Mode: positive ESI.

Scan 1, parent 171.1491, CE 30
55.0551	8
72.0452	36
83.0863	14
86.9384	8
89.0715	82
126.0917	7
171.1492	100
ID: Likely formula C9H18N2O ([M+H]+, ion C9H19N2O+). Estimated probability 0.89. Eluted at 0.0 min.
Annotated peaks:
m/z 171.1492 C9H19N2O+ precursor
m/z 126.0917 C7H12NO+ (C2H7N lost)
m/z 89.0715 C3H9N2O+ (C6H10 lost)
m/z 83.0863 C6H11+ (C3H8N2O lost)
m/z 72.0452 C3H6NO+ (C6H13N lost)
m/z 55.0551 C4H7+ (C5H12N2O lost)
Structure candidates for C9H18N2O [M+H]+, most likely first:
0.14 3-Cyclohexyl-1,1-dimethylurea, CN(C)C(=O)NC1CCCCC1
0.86 something else

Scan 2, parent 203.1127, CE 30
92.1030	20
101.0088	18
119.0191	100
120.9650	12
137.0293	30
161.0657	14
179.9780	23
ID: Reads as magnesium adduct ion (MgC8H19O4+). Estimated probability 0.80. Eluted at 0.0 min.

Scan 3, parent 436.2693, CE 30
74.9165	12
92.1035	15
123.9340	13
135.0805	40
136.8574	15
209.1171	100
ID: [M+NH4]+ of C24H34O6, probably CC(C)OCC(O)COc1ccc(C(C)(C)c2ccc(OCC(O)CO)cc2)cc1. Likely class: Benzene and substituted derivatives. Estimated probability 0.76. Eluted at 0.0 min.
Annotated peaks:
m/z 209.1171 C12H17O3+
m/z 135.0805 C9H11O+
Structure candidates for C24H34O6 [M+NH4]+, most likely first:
0.76 CC(C)OCC(O)COc1ccc(C(C)(C)c2ccc(OCC(O)CO)cc2)cc1
0.24 something else

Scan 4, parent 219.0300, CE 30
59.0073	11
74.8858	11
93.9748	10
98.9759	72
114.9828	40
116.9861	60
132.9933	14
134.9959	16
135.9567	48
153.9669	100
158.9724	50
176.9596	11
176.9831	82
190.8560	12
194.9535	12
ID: Likely inorganic or metal-containing ion. Estimated probability 0.80. The spectrum may be mixed. Eluted at 0.0 min.

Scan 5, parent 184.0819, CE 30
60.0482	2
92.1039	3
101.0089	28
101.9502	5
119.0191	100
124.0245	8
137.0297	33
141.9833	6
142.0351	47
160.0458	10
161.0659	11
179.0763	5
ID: Reads as magnesium adduct ion (MgC7H14NO3+). Estimated probability 0.67. Eluted at 0.1 min.

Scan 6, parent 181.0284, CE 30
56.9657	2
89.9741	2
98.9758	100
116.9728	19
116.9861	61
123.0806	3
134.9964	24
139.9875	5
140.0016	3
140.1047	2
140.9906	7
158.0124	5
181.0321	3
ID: Likely inorganic or metal-containing ion. Estimated probability 0.80. Eluted at 0.2 min.

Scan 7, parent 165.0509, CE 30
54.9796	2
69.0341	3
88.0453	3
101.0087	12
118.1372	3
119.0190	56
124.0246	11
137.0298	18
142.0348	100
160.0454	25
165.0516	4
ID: Reads as magnesium adduct ion (MgC6H9N2O2+). Estimated probability 0.94. Eluted at 0.2 min.

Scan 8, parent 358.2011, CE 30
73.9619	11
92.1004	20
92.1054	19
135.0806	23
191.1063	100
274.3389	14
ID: The ion is C21H28NO4+. A better scan would help confirm this. Eluted at 0.2 min.

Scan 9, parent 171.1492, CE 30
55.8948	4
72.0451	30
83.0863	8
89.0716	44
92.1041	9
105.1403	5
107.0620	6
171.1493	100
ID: Likely formula C9H18N2O ([M+H]+, ion C9H19N2O+). Estimated probability 0.88. Eluted at 0.2 min.
Annotated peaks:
m/z 171.1493 C9H19N2O+ precursor
m/z 89.0716 C3H9N2O+ (C6H10 lost)
m/z 83.0863 C6H11+ (C3H8N2O lost)
m/z 72.0451 C3H6NO+ (C6H13N lost)
Structure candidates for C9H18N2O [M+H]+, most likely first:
0.14 3-Cyclohexyl-1,1-dimethylurea, CN(C)C(=O)NC1CCCCC1
0.86 something else

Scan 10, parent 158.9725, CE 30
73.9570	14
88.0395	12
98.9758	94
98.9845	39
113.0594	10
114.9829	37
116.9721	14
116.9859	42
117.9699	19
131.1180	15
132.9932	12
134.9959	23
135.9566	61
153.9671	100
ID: Likely inorganic or metal-containing ion. Estimated probability 0.80. The spectrum may be mixed. Eluted at 0.2 min.

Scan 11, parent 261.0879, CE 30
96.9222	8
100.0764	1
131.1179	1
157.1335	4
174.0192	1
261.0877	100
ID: Best ion formula, uncertain: C8H18N2NaO4S+. Eluted at 0.4 min.

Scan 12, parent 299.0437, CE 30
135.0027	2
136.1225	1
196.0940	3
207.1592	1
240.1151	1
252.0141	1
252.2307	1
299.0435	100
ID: Best ion formula, uncertain: C8H17KN2NaO4S+. Another ion of the same compound would help confirm this. Eluted at 0.4 min.

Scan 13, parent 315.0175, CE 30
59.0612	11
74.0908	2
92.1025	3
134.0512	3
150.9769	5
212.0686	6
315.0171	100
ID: Likely inorganic or metal-containing ion. A better scan would help confirm this. Estimated probability 0.78. Eluted at 0.4 min.

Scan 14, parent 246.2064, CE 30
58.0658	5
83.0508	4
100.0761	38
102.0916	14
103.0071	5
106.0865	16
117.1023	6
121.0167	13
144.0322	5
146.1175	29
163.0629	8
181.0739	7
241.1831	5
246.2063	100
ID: Best ion formula, uncertain: C13H28NO3+. Estimated probability 0.65. Eluted at 0.4 min.
Annotated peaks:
m/z 246.2063 C13H28NO3+ precursor
m/z 146.1175 C7H16NO2+ (C6H12O lost)
m/z 106.0865 C4H12NO2+ (C9H16O lost)
m/z 102.0916 C5H12NO+ (C8H16O2 lost)
m/z 100.0761 C5H10NO+ (C8H18O2 lost)
m/z 58.0658 C3H8N+ (C10H20O3 lost)

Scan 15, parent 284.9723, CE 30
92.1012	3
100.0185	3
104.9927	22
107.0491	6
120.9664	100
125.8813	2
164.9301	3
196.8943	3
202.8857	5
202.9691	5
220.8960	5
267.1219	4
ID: Likely inorganic or metal-containing ion. Estimated probability 0.80. Eluted at 0.4 min.

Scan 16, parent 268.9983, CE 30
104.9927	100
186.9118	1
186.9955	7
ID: Reads as salt cluster ion (C6H9O6Na4+). Estimated probability 0.97. Eluted at 0.5 min.

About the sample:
Organism: Homo sapiens
MS platform: Thermo Q Exactive Orbitrap
Method: lipidomics, positive mode
Material: cultured CD34+-derived reticulocytes
Extract: MeOH:MeCN:H2O (5:3:2)
Project: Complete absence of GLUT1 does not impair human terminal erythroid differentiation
